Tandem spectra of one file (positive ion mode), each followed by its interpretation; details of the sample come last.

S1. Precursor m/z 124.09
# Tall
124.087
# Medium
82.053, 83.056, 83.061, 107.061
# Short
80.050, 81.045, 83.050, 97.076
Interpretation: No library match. No confident formula. RT = 483 s

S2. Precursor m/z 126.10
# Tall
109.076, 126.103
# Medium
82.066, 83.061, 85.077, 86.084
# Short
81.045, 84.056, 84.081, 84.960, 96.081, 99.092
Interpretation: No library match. No confident formula. RT = 483 s

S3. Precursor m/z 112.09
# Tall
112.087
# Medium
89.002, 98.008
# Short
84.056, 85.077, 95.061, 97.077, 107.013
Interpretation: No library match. No confident formula. RT = 483 s

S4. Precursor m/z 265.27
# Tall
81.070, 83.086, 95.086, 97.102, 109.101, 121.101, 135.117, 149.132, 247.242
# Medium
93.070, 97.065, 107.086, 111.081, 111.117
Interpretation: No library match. No confident formula. RT = 484 s

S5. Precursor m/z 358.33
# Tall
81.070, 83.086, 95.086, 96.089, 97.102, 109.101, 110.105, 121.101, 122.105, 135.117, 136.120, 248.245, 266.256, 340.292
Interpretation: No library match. No confident formula. Small ions: 135.117 C10H15+, 121.101 C9H13+, 109.101 C8H13+, 97.102 C7H13+, 95.086 C7H11+, 83.086 C6H11+, 81.070 C6H9+. RT = 484 s

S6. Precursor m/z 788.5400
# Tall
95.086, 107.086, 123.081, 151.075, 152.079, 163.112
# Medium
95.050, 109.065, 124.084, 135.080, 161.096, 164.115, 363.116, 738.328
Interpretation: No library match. No confident formula. Small ions: 107.086 C8H11+, 95.086 C7H11+, 95.050 C6H7O+. RT = 486 s

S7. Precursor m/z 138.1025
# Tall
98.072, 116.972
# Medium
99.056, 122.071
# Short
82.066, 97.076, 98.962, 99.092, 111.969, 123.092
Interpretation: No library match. No confident formula. Small ions: 123.092 C7H11N2+, 97.076 C5H9N2+. RT = 490 s

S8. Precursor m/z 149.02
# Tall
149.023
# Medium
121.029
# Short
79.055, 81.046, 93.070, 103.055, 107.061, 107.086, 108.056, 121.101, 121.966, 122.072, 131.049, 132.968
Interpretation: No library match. No confident formula. RT = 491 s

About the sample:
Instrument: Q Exactive
Study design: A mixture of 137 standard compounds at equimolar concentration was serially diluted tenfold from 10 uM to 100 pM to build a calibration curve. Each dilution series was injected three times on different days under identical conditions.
This injection: material: mixture of 137 standard compounds; dose: 10 uM; method: Q Exactive; run type: standard
Title: 137 Standarts QE No Background
Tags: Calibration Curve, 137 Standards
